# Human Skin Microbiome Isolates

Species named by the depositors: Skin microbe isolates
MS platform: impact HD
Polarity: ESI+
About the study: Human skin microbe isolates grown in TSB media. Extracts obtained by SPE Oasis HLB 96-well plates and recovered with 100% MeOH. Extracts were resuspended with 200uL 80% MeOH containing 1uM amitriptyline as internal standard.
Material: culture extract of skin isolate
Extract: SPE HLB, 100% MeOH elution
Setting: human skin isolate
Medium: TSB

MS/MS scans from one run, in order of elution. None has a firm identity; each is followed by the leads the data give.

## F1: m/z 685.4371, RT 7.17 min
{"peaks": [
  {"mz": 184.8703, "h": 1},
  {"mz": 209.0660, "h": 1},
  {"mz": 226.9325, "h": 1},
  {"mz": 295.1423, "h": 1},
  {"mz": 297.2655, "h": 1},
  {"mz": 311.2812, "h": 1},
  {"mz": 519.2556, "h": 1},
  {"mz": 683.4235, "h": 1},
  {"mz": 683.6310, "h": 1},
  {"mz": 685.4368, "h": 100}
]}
Ion formula probably C37H67O7P2+. This scan alone may not settle the call.

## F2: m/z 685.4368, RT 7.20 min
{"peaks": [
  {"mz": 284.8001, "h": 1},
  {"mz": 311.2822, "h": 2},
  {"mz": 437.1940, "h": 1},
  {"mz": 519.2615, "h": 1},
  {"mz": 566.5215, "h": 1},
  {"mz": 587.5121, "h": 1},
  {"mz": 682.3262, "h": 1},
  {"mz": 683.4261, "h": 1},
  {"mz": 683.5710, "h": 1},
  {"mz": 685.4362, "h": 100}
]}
Ion formula probably C37H67O7P2+. This scan alone may not settle the call.

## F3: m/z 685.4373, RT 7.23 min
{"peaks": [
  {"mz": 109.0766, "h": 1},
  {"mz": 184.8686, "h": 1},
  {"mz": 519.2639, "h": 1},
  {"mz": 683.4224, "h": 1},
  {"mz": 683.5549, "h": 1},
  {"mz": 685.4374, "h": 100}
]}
Ion formula probably C37H67O7P2+. This scan alone may not settle the call.

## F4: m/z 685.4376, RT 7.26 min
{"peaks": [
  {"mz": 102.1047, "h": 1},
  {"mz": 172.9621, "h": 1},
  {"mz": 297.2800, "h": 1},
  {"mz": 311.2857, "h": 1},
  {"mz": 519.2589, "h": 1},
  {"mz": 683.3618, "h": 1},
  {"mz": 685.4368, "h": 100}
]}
Ion formula probably C37H67O7P2+. This scan alone may not settle the call.

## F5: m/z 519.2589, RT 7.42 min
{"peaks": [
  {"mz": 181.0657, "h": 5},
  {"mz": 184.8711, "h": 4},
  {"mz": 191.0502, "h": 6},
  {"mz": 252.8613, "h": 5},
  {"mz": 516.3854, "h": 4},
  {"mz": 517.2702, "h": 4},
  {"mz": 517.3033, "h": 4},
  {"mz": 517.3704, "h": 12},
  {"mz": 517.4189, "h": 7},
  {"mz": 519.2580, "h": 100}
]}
Ion formula probably C27H34F3N4O3+.

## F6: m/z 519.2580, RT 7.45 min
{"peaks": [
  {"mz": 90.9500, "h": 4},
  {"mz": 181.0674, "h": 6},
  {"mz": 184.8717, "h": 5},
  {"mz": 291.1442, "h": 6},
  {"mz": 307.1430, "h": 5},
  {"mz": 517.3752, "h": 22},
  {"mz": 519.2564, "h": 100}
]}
Ion formula probably C27H34F3N4O3+. This scan alone may not settle the call.

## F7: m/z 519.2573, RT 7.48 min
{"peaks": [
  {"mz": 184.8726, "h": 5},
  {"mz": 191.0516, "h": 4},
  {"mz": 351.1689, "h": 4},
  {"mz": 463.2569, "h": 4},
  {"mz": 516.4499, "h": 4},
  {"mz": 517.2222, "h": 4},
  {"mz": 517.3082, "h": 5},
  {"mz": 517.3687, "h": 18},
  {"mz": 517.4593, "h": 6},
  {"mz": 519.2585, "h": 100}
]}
Ion formula probably C27H34F3N4O3+. This scan alone may not settle the call.

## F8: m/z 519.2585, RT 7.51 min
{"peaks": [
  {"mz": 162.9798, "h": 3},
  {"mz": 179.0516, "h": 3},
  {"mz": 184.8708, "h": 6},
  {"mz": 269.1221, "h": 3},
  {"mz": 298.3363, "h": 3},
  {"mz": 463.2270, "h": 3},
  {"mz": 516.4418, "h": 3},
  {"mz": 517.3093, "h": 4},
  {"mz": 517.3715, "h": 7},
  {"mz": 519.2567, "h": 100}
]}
Ion formula probably C27H34F3N4O3+. This scan alone may not settle the call.

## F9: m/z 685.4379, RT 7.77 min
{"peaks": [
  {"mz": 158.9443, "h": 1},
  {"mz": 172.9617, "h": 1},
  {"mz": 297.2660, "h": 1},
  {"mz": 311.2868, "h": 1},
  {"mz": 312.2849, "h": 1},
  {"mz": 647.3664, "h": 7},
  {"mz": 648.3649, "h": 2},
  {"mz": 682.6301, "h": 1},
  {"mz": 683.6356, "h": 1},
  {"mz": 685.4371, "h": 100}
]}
Ion formula probably C42H63NaO4P+. Another ion of the same compound would help confirm this.

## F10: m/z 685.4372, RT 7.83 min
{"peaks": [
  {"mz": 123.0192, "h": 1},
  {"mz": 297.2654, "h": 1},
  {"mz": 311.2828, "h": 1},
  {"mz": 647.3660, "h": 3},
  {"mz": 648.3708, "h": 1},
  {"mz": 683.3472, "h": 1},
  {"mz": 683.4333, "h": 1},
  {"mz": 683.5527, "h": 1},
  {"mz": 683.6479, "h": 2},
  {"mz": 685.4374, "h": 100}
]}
Ion formula C42H63NaO4P+; adduct and structure open. Another ion of the same compound would help confirm this.

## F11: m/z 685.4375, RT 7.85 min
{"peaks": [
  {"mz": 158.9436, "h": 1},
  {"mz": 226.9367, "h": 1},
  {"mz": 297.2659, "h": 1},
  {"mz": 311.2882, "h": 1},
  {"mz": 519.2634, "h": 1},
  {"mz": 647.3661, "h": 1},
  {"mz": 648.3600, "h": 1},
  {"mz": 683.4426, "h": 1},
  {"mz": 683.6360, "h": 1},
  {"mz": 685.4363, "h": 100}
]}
Ion formula C42H63NaO4P+; adduct and structure open. Another ion of the same compound would help confirm this.

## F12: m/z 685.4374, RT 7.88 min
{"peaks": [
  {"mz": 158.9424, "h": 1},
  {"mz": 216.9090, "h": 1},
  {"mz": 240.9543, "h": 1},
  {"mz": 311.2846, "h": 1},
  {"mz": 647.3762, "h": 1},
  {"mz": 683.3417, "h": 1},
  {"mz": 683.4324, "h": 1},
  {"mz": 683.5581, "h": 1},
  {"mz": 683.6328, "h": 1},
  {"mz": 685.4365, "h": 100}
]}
Ion formula C42H63NaO4P+; adduct and structure open. Another ion of the same compound would help confirm this.

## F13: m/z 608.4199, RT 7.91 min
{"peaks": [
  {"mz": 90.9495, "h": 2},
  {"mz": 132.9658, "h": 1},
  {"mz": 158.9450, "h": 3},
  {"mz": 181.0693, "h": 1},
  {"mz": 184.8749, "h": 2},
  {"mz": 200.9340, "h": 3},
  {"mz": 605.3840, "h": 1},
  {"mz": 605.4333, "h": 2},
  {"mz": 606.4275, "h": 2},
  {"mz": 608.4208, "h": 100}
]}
Ion formula probably C31H64NO6P2+. This scan alone may not settle the call.

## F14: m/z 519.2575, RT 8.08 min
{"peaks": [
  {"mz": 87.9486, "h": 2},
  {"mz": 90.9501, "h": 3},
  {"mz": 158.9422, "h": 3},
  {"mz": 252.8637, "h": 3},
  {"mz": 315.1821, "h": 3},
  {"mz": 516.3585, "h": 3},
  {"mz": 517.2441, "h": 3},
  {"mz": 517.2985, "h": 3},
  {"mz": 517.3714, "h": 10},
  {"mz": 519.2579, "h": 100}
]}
Ion formula probably C26H40NaO9+.

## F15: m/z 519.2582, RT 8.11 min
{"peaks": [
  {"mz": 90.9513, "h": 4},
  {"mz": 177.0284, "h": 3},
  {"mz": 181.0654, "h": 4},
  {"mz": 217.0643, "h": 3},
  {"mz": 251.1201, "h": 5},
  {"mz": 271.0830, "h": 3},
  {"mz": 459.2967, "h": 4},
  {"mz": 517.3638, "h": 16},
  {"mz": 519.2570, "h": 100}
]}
Ion formula probably C26H40NaO9+. This scan alone may not settle the call.

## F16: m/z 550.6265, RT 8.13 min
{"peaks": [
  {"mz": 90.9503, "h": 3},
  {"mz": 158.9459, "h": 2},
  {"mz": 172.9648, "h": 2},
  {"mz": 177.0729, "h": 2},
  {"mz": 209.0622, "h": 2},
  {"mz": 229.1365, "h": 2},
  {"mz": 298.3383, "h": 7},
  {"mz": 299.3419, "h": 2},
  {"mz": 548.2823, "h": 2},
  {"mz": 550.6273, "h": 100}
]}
Reads as inorganic or metal-containing ion. This scan alone may not settle the call.

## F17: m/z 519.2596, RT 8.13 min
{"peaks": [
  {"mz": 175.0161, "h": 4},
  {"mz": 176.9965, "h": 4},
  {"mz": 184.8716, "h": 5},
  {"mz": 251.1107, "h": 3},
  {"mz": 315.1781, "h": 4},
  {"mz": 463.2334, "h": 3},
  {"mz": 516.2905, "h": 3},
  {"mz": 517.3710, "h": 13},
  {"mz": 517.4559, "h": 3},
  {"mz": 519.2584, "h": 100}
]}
Ion formula probably C27H34F3N4O3+. This scan alone may not settle the call.

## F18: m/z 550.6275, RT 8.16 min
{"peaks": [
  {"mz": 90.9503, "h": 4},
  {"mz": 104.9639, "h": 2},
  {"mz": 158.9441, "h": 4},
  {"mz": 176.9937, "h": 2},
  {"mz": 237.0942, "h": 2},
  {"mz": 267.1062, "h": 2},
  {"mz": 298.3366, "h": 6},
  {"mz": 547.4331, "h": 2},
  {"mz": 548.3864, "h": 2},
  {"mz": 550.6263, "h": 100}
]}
Reads as inorganic or metal-containing ion. This scan alone may not settle the call.

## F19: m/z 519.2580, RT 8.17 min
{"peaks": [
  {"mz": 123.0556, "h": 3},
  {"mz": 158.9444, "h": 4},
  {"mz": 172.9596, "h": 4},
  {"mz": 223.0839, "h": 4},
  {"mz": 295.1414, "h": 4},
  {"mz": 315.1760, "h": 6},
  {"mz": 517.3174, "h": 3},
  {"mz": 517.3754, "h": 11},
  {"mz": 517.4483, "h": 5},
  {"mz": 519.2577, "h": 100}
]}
Ion formula probably C27H34F3N4O3+. This scan alone may not settle the call.

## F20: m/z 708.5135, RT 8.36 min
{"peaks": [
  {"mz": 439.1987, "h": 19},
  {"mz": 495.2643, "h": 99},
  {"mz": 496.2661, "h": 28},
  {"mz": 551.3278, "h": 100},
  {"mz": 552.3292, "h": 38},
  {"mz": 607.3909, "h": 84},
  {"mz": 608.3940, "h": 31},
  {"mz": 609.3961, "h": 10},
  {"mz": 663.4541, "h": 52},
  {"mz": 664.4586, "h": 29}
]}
Neutral losses: C2H7N to 663.4541. Candidate ion formulas, none certain: C44H71NO4P+, score 0.09. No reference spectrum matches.

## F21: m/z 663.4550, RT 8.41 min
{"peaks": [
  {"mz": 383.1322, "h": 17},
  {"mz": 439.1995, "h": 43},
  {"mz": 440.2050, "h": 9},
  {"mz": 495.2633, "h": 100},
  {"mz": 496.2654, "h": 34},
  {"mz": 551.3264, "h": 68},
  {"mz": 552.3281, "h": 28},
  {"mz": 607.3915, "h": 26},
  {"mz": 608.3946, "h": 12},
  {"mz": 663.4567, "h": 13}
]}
Ion formula C42H64O4P+; adduct and structure open. This scan alone may not settle the call.

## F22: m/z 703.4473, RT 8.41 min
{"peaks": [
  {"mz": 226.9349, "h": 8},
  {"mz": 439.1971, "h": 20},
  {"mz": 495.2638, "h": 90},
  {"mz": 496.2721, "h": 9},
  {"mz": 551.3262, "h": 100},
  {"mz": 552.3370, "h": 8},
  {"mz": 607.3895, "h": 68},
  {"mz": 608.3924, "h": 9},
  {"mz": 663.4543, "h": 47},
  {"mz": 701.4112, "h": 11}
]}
Ion formula probably C42H65NaO5P+.
Fragment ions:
  663.4543: C42H64O4P+ loss of HNaO
  551.3262: C32H49NaO4P+
  495.2638: C28H41NaO4P+

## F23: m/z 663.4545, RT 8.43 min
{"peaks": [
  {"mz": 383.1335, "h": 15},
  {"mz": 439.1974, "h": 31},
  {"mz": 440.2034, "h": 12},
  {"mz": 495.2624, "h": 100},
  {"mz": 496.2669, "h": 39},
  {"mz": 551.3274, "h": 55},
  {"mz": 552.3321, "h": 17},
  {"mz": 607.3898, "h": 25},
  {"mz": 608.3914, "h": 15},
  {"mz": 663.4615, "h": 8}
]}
Ion formula C42H64O4P+; adduct and structure open. This scan alone may not settle the call.

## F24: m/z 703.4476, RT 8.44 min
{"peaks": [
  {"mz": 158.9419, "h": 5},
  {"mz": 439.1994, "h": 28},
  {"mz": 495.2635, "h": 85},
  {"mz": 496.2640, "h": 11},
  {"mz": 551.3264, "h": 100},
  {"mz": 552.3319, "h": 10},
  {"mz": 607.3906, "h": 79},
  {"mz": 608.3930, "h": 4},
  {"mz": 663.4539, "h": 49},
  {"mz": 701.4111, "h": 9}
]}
Ion formula probably C42H65NaO5P+.
Fragment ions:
  663.4539: C42H64O4P+ loss of HNaO
  551.3264: C32H49NaO4P+
  495.2635: C28H41NaO4P+
  439.1994: C24H33NaO4P+

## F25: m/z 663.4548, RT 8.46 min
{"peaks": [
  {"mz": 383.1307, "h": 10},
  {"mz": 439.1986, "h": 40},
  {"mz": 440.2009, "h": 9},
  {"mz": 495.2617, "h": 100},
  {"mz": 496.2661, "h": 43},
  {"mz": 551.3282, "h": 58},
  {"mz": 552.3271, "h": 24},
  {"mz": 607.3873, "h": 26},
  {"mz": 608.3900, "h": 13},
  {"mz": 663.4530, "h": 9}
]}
Ion formula C42H64O4P+; adduct and structure open. This scan alone may not settle the call.

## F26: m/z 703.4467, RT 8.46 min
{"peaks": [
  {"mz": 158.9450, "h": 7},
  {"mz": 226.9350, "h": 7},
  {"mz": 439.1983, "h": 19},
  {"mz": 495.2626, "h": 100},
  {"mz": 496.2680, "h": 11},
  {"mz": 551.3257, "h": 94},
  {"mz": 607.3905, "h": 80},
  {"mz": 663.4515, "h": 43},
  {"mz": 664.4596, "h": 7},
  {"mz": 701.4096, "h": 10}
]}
Ion formula probably C42H65NaO5P+.
Fragment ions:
  551.3257: C32H49NaO4P+
  495.2626: C28H41NaO4P+
  158.9450: C2HNaO5P+

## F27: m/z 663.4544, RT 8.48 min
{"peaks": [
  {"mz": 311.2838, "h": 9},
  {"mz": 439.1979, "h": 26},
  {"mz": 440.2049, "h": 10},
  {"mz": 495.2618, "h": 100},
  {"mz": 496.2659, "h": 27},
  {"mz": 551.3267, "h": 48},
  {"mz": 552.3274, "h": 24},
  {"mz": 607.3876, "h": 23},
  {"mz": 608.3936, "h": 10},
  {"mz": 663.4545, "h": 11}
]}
Ion formula C42H64O4P+; adduct and structure open. This scan alone may not settle the call.

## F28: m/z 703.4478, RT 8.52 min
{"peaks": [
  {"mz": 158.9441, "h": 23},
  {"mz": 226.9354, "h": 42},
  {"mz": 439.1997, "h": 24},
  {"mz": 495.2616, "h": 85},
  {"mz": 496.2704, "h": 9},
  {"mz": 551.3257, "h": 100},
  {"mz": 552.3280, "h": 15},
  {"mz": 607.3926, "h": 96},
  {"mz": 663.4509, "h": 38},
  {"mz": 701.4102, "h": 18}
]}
Ion formula probably C42H65NaO5P+.
Fragment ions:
  607.3926: C38H56O4P+ loss of C4H9NaO
  551.3257: C32H49NaO4P+
  439.1997: C24H33NaO4P+

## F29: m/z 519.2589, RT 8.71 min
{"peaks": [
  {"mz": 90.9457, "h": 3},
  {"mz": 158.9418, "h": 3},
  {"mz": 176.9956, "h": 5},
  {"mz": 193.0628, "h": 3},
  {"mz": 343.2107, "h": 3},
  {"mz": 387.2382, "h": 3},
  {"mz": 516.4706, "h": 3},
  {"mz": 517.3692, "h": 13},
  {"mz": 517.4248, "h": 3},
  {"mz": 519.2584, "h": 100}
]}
Ion formula C27H34F3N4O3+; adduct and structure open. This scan alone may not settle the call.

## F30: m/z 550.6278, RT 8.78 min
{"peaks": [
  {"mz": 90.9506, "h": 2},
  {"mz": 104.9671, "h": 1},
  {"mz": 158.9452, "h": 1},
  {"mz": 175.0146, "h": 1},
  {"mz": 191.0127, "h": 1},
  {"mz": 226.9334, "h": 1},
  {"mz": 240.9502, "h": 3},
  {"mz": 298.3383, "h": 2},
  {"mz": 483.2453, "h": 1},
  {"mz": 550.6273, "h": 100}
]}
Reads as inorganic or metal-containing ion. This scan alone may not settle the call.

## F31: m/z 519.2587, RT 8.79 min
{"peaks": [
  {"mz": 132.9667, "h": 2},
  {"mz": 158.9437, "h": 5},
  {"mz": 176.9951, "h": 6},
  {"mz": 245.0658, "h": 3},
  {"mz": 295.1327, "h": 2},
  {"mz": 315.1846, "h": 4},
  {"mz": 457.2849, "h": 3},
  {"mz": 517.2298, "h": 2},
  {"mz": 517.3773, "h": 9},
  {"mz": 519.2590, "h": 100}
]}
Ion formula probably C27H34F3N4O3+. This scan alone may not settle the call.

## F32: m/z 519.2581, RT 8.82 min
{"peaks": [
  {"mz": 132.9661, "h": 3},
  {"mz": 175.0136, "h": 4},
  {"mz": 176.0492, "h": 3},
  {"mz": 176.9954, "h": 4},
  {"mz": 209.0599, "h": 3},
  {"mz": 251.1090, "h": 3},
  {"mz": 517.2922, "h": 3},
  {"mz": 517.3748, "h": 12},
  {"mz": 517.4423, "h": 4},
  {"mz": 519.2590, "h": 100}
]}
Ion formula probably C27H34F3N4O3+. This scan alone may not settle the call.

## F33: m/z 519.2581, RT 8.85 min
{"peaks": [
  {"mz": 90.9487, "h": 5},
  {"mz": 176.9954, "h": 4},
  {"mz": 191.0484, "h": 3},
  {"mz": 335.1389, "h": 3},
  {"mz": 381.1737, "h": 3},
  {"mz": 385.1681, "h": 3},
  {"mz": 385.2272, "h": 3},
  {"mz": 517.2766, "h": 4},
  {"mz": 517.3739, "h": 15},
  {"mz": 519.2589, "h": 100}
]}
Ion formula probably C27H34F3N4O3+. This scan alone may not settle the call.

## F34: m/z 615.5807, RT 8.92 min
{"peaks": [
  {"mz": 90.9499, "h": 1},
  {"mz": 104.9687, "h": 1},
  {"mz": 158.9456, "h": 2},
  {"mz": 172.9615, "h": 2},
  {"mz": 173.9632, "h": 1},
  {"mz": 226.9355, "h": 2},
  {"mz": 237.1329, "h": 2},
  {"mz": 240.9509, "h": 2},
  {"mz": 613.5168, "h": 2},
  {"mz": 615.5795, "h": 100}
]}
Reads as inorganic or metal-containing ion.
